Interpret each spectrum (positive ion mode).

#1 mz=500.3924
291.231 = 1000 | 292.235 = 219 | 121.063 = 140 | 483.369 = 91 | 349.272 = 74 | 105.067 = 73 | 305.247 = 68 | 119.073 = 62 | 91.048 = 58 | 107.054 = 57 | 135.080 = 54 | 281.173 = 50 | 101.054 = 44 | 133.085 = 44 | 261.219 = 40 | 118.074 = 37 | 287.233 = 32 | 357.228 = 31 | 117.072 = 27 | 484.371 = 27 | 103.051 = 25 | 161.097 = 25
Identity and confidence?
Ion formula probably C28H54NO6+. Much of the strong signal is not assigned to this ion. Eluted at 1786 s.

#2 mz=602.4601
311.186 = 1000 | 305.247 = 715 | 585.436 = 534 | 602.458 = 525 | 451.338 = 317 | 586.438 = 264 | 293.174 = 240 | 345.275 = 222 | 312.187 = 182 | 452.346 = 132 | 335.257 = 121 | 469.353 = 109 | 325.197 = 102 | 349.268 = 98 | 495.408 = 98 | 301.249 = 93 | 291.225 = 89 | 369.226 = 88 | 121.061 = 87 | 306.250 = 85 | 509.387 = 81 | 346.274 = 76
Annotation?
Ion formula probably C33H64NO8+. Estimated probability 0.65. Eluted at 1788 s.
Assigned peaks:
m/z 293.174 C17H25O4+
m/z 305.247 C20H33O2+
m/z 311.186 C17H27O5+
m/z 469.353 C27H49O6+
m/z 495.408 C30H55O5+
m/z 509.387 C30H53O6+ (C3H11NO2 lost)
m/z 585.436 C33H61O8+ (NH3 lost)
m/z 602.458 precursor

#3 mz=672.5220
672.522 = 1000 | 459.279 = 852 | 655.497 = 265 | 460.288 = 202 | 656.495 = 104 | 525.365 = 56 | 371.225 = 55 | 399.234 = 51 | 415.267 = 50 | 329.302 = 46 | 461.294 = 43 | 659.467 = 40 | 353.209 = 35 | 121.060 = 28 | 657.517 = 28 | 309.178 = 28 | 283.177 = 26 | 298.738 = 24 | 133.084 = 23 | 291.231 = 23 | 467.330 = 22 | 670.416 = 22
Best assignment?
Formula candidates: C36H70N3O8+, score 0.10. Neutral losses: NH3 to 655.497. Eluted at 1789 s.

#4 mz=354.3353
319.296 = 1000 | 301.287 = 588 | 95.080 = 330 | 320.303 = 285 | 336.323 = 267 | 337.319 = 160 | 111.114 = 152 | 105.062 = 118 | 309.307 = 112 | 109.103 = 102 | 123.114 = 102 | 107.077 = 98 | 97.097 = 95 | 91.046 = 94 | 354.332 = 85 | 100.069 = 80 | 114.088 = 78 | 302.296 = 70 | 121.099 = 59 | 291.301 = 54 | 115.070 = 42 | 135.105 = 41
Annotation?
Ion formula probably C22H44NO2+. The call may need more than this one scan. Eluted at 1789 s.

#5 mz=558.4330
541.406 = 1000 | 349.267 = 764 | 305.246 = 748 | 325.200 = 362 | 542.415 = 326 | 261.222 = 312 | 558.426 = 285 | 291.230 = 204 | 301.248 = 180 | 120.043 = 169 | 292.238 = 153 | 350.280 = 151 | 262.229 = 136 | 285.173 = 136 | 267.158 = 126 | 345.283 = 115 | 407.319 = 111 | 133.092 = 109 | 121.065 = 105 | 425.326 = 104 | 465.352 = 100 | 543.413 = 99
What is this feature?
Formula candidates: C30H60N3O4S+, score 0.19. Neutral losses: NH3 to 541.406. Eluted at 1799 s.

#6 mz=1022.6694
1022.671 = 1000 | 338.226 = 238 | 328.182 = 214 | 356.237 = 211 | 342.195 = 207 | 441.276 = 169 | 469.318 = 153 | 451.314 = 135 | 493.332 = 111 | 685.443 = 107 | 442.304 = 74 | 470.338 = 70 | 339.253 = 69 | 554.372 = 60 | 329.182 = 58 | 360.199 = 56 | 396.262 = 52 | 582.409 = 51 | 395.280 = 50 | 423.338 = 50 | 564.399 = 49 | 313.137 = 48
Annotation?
Tentatively Surfactin B, CC(C)CCCCCCCCC1CC(=O)NC(CCC(=O)O)C(=O)NC(CC(C)C)C(=O)NC(CC(C)C)C(=O)NC(C(C)C)C(=O)NC(CC(=O)O)C(=O)NC(CC(C)C)C(=O)NC(CC(C)C)C(=O)O1 or a related isomer (C52H91N7O13, [M+H]+). A better scan would help confirm this. Estimated probability 0.51. Eluted at 1806 s.

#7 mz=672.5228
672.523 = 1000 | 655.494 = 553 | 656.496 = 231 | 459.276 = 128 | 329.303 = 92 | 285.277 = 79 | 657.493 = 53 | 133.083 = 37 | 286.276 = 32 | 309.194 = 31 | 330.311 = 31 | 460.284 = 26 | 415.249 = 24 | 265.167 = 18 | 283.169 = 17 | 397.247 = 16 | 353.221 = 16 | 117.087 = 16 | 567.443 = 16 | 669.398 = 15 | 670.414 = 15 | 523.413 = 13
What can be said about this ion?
Ion formula probably C34H74NO11+. A better scan would help confirm this. Estimated probability 0.83. Eluted at 1813 s.
Assigned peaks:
m/z 285.277 C18H37O2+
m/z 286.276 C17H36NO2+
m/z 329.303 C20H41O3+
m/z 459.276 C20H43O11+
m/z 655.494 C34H71O11+ (NH3 lost)
m/z 672.523 precursor

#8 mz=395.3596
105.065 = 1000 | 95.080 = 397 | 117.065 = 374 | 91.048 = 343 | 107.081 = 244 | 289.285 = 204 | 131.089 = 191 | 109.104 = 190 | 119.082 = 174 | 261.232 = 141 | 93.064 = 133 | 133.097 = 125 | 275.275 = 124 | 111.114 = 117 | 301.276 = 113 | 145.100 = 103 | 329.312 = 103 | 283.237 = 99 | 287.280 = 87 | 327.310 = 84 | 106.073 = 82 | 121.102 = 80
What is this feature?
Low-mass fragments fit 121.102 C9H13+, 117.065 C4H9N2O2+. Eluted at 1816 s.

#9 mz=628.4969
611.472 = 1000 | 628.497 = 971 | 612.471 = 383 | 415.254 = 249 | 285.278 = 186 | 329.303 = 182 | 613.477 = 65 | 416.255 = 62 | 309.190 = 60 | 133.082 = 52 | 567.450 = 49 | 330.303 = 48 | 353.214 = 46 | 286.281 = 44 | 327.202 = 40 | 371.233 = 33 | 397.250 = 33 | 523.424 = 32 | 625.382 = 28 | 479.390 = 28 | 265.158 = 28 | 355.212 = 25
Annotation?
Ion formula probably C32H70NO10+. Estimated probability 0.81. Eluted at 1819 s.
Assigned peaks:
m/z 285.278 C18H37O2+
m/z 309.190 C14H29O7+
m/z 327.202 C14H31O8+
m/z 329.303 C20H41O3+
m/z 330.303 C19H40NO3+
m/z 415.254 C18H39O10+
m/z 567.450 C30H63O9+ (C2H7NO lost)
m/z 611.472 C32H67O10+ (NH3 lost)
m/z 612.471 C31H66NO10+ (CH4 lost)
m/z 628.497 precursor

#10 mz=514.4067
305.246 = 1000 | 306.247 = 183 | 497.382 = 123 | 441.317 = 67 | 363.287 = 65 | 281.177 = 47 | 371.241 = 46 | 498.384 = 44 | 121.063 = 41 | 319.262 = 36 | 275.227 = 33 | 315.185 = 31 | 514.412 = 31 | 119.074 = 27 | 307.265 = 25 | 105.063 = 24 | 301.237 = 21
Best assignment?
Formula candidates: C28H56N3O3S+, score 0.16. Neutral losses: NH3 to 497.382. Eluted at 1822 s.

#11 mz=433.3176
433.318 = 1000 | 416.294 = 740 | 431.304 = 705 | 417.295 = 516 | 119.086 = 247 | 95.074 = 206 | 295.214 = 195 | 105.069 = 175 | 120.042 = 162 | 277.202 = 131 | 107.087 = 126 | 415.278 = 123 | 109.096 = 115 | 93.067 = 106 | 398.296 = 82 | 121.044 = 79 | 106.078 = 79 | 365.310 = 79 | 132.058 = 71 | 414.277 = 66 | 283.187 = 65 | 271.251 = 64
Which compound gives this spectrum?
Formula candidates: C24H41N4O3+, score 0.59; C22H42N4NaO3+, score 0.20. Under C24H41N4O3+: peaks explained: 416.294 C24H38N3O3+, 295.214 C15H27N4O2+, 277.202 C15H25N4O+, 271.251 C14H31N4O+, 119.086 C9H11+, 107.087 C8H11+, 105.069 C8H9+, 93.067 C2H9N2O2+. Eluted at 1826 s.

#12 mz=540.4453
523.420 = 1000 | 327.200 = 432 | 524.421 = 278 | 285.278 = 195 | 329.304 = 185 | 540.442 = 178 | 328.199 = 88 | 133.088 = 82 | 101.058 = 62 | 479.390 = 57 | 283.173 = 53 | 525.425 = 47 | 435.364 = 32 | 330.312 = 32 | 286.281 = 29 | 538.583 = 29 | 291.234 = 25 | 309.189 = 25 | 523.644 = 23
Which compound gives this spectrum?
Ion formula probably C28H62NO8+. Estimated probability 0.78. Eluted at 1831 s.
Assigned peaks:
m/z 285.278 C18H37O2+
m/z 327.200 C14H31O8+
m/z 328.199 C13H30NO8+
m/z 479.390 C26H55O7+ (C2H7NO lost)
m/z 523.420 C28H59O8+ (NH3 lost)
m/z 540.442 precursor

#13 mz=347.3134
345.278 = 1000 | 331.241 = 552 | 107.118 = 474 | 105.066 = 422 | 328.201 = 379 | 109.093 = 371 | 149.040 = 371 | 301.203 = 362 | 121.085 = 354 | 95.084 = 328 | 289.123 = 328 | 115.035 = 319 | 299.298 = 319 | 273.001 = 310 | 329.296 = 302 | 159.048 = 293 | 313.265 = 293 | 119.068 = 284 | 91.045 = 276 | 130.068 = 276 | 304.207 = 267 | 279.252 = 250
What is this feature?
Neutral losses: C5H8 to 279.252. Low-mass fragments fit 121.085 C5H13O3+. Eluted at 1838 s.

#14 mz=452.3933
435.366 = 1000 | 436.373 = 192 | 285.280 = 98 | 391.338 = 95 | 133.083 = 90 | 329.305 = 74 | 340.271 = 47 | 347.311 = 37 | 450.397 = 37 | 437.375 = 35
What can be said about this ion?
Ion formula probably C24H54NO6+. A better scan would help confirm this. Estimated probability 0.64. Eluted at 1840 s.
Assigned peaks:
m/z 435.366 C24H51O6+ (NH3 lost)
Structure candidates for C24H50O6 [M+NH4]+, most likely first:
0.26 CCCCCCCCCCCCCCOCCOCCOCCOCCOCCO
0.74 other

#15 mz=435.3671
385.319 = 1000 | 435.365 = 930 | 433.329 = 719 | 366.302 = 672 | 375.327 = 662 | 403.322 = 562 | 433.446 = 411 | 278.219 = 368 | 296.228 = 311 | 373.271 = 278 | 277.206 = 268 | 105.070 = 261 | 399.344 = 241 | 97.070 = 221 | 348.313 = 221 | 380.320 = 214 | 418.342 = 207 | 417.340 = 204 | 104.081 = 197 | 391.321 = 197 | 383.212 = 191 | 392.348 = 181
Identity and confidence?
Neutral losses: NH3 to 418.342, 2 H2O to 399.344. Low-mass fragments fit 104.081 C3H10N3O+. Eluted at 1841 s.

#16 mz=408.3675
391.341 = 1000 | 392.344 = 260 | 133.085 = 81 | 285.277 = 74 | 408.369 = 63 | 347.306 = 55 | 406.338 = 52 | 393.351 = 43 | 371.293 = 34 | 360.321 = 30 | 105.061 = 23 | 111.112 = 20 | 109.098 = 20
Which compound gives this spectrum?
Ion formula probably C22H50NO5+. A better scan would help confirm this. Estimated probability 0.61. Eluted at 1845 s.
Assigned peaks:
m/z 391.341 C22H47O5+ (NH3 lost)
m/z 408.369 precursor
Structure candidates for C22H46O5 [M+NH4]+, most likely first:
0.33 2-[2-[2-(2-tetradecoxyethoxy)ethoxy]ethoxy]ethanol, CCCCCCCCCCCCCCOCCOCCOCCOCCO
0.67 other

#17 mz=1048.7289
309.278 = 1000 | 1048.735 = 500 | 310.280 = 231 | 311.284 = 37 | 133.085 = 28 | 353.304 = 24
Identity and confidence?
Ion formula probably C52H106NO19+. Estimated probability 0.50. Eluted at 1846 s.
Assigned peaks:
m/z 309.278 C20H37O2+
m/z 1048.735 precursor
Structure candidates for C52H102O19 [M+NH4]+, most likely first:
0.20 CCCCCCCCC=CCCCCCCCC(=O)OCCOCCOCCOCCOCCOCCOCCOCCOCCOCCOCCOCCOCCOCCOCCOCCOCCO (in silico)
0.80 other

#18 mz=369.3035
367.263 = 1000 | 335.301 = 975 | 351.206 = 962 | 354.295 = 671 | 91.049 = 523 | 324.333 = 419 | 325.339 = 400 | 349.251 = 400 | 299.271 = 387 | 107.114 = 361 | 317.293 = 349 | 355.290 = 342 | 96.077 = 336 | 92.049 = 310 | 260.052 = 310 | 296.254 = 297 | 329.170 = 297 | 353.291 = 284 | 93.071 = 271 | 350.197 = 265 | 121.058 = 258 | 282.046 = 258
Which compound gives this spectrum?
Ion formula probably C20H42NaO4+. This ion alone may not settle the call. Eluted at 1847 s.

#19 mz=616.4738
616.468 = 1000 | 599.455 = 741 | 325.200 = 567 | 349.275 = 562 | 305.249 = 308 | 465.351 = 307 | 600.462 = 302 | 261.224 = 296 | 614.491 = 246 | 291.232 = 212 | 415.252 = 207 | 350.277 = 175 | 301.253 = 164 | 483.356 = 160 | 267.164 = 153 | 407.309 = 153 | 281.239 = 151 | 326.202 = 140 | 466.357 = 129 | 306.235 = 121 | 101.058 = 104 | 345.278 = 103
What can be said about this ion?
No annotation. Eluted at 1850 s.

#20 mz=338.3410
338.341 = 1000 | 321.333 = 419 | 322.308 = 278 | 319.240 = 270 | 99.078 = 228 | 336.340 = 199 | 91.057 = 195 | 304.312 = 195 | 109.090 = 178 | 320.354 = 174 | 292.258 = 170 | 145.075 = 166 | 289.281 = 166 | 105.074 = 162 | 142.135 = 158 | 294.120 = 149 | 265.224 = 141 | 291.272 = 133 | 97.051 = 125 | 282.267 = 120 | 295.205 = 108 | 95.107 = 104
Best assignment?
Ion formula probably C22H44NO+. A better scan would help confirm this. Eluted at 1852 s.

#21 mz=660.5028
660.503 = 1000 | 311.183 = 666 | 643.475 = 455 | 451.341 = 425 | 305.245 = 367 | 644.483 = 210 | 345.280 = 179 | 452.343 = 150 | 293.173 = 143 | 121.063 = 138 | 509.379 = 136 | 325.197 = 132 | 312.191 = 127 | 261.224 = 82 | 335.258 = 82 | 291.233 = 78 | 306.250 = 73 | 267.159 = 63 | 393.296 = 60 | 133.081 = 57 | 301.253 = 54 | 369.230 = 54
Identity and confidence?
Ion formula probably C36H70NO9+. Estimated probability 0.59. Eluted at 1855 s.
Assigned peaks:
m/z 121.063 C8H9O+
m/z 261.224 C18H29O+
m/z 267.159 C15H23O4+
m/z 291.233 C19H31O2+
m/z 293.173 C17H25O4+
m/z 301.253 C21H33O+
m/z 305.245 C20H33O2+
m/z 325.197 C25H25+
m/z 335.258 C21H35O3+
m/z 345.280 C23H37O2+
m/z 643.475 C36H67O9+ (NH3 lost)
m/z 660.503 precursor

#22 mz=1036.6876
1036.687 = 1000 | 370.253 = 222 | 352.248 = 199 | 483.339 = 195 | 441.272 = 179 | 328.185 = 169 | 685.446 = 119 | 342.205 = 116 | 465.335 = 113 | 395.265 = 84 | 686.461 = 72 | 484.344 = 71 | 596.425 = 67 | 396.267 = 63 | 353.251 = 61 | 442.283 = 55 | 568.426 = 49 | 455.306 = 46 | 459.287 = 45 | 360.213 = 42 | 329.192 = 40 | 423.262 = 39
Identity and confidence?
Tentatively Pumilacidin B, CC(C)CCCCCCCCCC1CC(=O)NC(CCC(=O)O)C(=O)NC(CC(C)C)C(=O)NC(CC(C)C)C(=O)NC(CC(C)C)C(=O)NC(CC(=O)O)C(=O)NC(CC(C)C)C(=O)NC(C(C)C)C(=O)O1 or a related isomer (C53H93N7O13, [M+H]+). Estimated probability 0.51. Eluted at 1863 s.

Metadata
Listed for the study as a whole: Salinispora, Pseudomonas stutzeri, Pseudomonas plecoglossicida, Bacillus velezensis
Mass spectrometer: micrOTOF-Q II
Study design: Marine bacterial isolates were grown in A1 liquid medium and extracted with ethyl acetate for molecular networking. The runs cover different isolates plus a medium control.
Preparation in this study: Cultivation in A1 liquid medium, ethyl acetate extraction, LC-MS on micrOTOF-Q II.
Material: culture extract
Medium: A1 liquid medium
Extract: ethyl acetate
Dataset: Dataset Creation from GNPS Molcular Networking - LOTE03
